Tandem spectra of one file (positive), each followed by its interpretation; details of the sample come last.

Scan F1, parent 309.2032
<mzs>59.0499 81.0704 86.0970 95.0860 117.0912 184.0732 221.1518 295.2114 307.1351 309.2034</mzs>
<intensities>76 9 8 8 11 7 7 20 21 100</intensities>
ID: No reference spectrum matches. No formula scored well. Fragments with one fitting formula: 117.0912 C6H13O2+, 95.0860 C7H11+, 86.0970 C5H12N+, 81.0704 C6H9+. Retention 28.8 min.

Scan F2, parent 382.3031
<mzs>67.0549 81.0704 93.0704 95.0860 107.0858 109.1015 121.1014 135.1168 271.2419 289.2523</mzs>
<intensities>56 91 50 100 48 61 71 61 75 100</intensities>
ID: Best ion formula, uncertain: C23H41O4+. The selected precursor is its M+1 isotope peak. Confidence 0.83. Retention 28.8 min.

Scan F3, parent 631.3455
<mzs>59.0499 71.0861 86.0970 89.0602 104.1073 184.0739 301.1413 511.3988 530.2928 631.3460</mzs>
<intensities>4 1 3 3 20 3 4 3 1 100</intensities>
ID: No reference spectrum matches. No formula scored well. Fragments with one fitting formula: 104.1073 C5H14NO+, 89.0602 C4H9O2+, 86.0970 C5H12N+, 71.0861 C5H11+, 59.0499 C3H7O+. Retention 28.8 min.

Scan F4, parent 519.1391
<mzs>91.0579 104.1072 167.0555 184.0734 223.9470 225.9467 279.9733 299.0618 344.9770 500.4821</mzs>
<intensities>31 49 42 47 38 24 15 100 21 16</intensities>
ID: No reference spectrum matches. No formula scored well. Fragments with one fitting formula: 104.1072 C5H14NO+. Retention 28.8 min.

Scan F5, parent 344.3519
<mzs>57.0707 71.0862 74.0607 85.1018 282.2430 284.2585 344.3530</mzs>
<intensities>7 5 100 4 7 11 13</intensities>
<ann>"C4H9+" "C5H11+" "C3H8NO+" "C6H13+" "" "" "C21H46NO2+ (precursor)"</ann>
ID: Best ion formula, uncertain: C21H46NO2+. Confidence 0.51. Retention 28.8 min.

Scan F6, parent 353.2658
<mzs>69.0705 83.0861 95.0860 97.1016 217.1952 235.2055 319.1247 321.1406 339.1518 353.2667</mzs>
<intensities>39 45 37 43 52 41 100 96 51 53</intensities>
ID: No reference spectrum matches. No formula scored well. Fragments with one fitting formula: 97.1016 C7H13+, 95.0860 C7H11+, 83.0861 C6H11+, 69.0705 C5H9+. Retention 28.8 min.

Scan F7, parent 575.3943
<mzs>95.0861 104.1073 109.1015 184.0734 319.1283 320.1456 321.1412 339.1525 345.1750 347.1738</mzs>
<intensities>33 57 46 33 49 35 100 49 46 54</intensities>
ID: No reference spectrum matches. No formula scored well. Fragments with one fitting formula: 109.1015 C8H13+, 104.1073 C5H14NO+, 95.0861 C7H11+. Retention 28.8 min.

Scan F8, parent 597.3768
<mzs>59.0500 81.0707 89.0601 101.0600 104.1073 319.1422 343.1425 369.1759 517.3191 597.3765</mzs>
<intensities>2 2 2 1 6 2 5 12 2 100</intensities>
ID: The ion is C34H54NaO7+. Another ion of the same compound would help confirm this. Retention 28.8 min.

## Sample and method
Sample origin: Bathymodiolus azoricus
Acquired on: Q Exactive
Preparation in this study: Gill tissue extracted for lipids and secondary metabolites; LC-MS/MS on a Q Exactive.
Material: gill tissue
Project: Bathymodiolus comp
